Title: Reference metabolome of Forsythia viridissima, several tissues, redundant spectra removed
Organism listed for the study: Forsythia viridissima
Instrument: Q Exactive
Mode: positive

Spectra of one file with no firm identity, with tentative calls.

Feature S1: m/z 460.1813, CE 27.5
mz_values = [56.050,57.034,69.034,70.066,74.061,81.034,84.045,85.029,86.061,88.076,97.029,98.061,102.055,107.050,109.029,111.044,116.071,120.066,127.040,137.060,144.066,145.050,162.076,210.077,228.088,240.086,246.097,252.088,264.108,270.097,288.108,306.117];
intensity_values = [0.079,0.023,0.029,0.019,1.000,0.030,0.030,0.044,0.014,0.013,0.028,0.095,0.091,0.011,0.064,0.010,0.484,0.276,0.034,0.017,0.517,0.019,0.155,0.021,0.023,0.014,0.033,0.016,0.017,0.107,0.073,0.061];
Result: C20H30NO11+; most likely C20H29NO11 as [M+H]+. No structure assigned. Estimated probability 0.85.

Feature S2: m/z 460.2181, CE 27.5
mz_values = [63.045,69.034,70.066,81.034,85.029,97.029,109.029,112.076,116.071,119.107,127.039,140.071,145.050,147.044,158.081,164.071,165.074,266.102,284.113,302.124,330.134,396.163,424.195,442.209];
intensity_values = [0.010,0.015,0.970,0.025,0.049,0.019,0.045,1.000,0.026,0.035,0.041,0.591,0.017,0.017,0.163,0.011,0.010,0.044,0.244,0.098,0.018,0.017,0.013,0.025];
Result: Small ions: 158.081 C7H12NO3+, 140.071 C7H10NO2+, 112.076 C6H10NO+.

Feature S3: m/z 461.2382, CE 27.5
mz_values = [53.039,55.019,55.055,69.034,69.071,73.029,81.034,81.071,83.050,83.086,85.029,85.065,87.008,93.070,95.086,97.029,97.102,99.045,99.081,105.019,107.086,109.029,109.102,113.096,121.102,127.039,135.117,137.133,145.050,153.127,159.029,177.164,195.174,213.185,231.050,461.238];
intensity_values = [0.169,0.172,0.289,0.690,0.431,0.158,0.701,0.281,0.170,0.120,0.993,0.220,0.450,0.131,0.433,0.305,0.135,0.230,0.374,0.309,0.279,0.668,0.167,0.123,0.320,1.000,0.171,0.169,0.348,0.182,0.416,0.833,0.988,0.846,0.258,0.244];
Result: Neutral losses: C12H20O10 to 137.133. C22H37O10+; most likely C22H36O10 as [M+H]+. No structure assigned. Estimated probability 0.86.

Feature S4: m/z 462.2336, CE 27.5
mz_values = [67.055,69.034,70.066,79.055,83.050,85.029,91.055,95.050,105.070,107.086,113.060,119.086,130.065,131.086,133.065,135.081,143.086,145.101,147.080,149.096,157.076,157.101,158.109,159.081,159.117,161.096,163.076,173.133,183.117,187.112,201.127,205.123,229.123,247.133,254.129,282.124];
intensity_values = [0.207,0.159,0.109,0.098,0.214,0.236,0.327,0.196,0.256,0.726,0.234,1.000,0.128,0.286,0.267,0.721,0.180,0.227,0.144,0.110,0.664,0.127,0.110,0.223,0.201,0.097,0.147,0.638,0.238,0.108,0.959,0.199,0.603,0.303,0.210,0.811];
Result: C21H36NO10+; most likely C21H32O10 as [M+NH4]+. No structure assigned. Estimated probability 0.78.

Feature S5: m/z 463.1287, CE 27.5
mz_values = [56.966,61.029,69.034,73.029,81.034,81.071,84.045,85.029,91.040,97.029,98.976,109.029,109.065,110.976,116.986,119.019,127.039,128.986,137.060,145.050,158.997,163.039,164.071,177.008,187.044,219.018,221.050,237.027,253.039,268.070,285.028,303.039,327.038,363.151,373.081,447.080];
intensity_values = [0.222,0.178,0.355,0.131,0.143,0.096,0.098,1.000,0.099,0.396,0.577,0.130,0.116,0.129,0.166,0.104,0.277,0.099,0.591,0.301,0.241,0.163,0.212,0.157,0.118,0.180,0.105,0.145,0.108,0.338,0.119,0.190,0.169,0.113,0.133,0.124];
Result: Small ions: 127.039 C6H7O3+, 109.065 C7H9O+, 109.029 C6H5O2+, 97.029 C5H5O2+, 85.029 C4H5O2+.

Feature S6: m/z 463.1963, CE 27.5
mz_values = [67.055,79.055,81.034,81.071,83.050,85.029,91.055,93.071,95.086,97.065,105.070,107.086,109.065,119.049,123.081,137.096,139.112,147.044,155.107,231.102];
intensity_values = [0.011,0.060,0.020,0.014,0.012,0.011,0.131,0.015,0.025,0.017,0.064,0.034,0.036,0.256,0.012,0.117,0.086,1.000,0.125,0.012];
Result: Best ion formula, uncertain: C24H31O9+. Estimated probability 0.78.

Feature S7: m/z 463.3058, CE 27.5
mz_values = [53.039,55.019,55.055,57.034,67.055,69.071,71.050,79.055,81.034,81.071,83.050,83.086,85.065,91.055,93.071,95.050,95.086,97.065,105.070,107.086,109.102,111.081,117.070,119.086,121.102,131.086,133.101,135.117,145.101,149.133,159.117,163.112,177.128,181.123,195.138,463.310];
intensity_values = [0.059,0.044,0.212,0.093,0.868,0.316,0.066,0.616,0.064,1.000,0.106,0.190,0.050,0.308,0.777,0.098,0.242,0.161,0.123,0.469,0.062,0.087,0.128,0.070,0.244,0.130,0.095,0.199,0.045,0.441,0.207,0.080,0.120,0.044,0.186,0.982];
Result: Small ions: 149.133 C11H17+, 121.102 C9H13+, 107.086 C8H11+, 93.071 C7H9+, 91.055 C7H7+.

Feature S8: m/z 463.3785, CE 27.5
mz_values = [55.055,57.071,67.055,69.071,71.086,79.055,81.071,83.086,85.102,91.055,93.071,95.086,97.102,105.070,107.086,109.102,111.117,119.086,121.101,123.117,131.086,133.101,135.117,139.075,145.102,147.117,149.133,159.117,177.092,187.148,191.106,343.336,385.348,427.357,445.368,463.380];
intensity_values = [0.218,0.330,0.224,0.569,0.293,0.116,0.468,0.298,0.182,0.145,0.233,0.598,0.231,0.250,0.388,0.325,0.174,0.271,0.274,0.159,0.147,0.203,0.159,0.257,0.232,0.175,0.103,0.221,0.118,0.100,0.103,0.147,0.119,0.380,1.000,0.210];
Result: Neutral losses: H2O to 445.368, 2 H2O to 427.357. C29H51O4+; most likely C29H50O4 as [M+H]+. No structure assigned. Estimated probability 0.81.
